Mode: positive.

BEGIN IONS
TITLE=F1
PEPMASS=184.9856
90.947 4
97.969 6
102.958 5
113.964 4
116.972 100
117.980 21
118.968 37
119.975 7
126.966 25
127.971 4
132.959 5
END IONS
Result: Likely inorganic or metal-containing ion. Retention 451 s.

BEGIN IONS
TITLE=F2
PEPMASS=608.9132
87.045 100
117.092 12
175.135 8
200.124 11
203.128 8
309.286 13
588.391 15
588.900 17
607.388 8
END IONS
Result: Likely siloxane background ion. This scan alone may not settle the call. Retention 548 s.

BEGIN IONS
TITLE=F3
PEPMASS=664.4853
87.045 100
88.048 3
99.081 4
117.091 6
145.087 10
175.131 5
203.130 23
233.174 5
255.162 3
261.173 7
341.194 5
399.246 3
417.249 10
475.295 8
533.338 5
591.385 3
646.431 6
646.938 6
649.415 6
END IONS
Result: Unassigned. Retention 571 s.

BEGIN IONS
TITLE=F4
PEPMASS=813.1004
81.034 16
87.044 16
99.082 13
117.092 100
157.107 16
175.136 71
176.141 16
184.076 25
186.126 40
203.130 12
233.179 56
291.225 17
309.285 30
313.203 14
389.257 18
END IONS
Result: No annotation. Retention 598 s.

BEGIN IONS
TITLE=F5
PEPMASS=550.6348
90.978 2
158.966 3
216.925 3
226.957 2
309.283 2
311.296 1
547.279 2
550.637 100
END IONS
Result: Likely inorganic or metal-containing ion. This scan alone may not settle the call. Retention 650 s.

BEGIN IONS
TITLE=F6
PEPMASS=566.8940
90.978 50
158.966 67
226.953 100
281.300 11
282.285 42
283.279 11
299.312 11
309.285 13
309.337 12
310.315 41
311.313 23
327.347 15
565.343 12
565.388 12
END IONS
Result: Likely salt cluster ion: C8O8F12Na5+. Retention 657 s.

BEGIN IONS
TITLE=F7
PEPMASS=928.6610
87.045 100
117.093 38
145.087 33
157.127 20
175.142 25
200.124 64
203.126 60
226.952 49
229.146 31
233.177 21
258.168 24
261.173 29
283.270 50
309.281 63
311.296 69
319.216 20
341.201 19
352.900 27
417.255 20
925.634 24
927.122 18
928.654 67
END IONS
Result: Not annotated. Retention 665 s.

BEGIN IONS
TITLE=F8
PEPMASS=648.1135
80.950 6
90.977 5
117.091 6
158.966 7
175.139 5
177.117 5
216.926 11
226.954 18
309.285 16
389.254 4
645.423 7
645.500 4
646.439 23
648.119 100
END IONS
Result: Likely inorganic or metal-containing ion. Retention 666 s.

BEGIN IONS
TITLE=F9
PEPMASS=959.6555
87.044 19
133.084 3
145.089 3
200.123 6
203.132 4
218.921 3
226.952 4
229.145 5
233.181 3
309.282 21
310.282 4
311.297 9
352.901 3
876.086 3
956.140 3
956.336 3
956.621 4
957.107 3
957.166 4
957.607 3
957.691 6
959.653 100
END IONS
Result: Not annotated. Retention 676 s.

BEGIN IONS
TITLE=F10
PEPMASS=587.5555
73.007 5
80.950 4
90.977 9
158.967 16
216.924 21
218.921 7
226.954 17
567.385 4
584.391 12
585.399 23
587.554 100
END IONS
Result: Likely inorganic or metal-containing ion. Retention 680 s.

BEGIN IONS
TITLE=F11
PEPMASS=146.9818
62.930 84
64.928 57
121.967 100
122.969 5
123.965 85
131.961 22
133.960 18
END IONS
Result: Likely inorganic or metal-containing ion. Retention 681 s.

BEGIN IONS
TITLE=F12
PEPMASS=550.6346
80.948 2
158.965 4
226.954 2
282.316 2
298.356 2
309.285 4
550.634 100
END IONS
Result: Likely inorganic or metal-containing ion. This scan alone may not settle the call. Retention 681 s.

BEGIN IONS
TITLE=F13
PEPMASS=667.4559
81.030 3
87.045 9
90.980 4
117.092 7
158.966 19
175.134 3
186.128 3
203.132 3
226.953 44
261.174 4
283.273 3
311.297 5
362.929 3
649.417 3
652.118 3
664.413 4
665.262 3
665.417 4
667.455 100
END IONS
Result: No confident match or formula. Retention 685 s.

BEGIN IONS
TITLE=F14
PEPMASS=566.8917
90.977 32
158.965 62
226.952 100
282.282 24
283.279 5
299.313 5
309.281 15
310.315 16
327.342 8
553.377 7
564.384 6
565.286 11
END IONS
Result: Likely salt cluster ion: C8O8F12Na5+. Retention 686 s.

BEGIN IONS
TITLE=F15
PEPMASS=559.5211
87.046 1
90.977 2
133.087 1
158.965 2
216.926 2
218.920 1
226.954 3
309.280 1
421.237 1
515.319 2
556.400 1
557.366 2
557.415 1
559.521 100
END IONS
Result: Ion formula C34H68N2NaO2+; adduct and structure open. Another ion of the same compound would help confirm this. Retention 697 s.

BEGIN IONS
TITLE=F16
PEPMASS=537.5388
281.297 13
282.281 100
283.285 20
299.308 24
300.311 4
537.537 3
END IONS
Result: Tentatively N-[2-(hexadecanoylamino)ethyl]hexadecanamide, CCCCCCCCCCCCCCCC(=O)NCCNC(=O)CCCCCCCCCCCCCCC or a related isomer (C34H68N2O2, [M+H]+). Class: Fatty Acyls. Retention 701 s.
Possible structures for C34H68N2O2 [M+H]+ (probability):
0.68 N-[2-(hexadecanoylamino)ethyl]hexadecanamide, CCCCCCCCCCCCCCCC(=O)NCCNC(=O)CCCCCCCCCCCCCCC
0.32 other
Annotated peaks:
m/z 281.297 C18H37N2+
m/z 282.281 C18H36NO+
m/z 299.308 C18H39N2O+
m/z 537.537 C34H69N2O2+ (precursor)

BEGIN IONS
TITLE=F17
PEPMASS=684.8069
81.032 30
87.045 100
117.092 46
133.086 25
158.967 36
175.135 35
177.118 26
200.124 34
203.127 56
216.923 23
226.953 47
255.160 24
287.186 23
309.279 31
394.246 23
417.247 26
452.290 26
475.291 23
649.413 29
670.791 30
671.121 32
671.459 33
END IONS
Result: Likely inorganic or metal-containing ion. This scan alone may not settle the call. Retention 701 s.

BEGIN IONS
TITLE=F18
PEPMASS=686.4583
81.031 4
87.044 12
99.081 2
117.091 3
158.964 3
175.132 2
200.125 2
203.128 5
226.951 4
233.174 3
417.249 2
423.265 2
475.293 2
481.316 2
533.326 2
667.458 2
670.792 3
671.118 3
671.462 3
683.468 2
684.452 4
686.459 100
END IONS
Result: Not annotated. Retention 702 s.

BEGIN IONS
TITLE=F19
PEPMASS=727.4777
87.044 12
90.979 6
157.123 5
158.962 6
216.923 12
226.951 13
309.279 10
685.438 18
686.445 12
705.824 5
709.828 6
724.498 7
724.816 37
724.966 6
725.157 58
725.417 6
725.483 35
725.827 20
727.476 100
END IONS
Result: Not annotated. Retention 703 s.

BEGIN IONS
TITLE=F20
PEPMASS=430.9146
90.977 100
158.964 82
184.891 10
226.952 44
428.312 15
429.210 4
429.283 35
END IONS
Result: Likely salt cluster ion: C6H6O12Na7+. Retention 713 s.

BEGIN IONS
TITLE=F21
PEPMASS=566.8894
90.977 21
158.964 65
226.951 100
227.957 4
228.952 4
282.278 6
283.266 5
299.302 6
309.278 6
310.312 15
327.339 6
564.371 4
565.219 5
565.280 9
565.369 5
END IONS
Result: Likely inorganic or metal-containing ion. Retention 719 s.

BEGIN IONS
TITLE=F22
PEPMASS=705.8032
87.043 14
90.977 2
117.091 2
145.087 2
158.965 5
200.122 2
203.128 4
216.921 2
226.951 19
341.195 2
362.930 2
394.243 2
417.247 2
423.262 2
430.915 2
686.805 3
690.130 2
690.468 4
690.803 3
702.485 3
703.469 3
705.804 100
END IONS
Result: Unknown. Retention 720 s.

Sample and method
Acquired on: maXis
Run type: blank
Method: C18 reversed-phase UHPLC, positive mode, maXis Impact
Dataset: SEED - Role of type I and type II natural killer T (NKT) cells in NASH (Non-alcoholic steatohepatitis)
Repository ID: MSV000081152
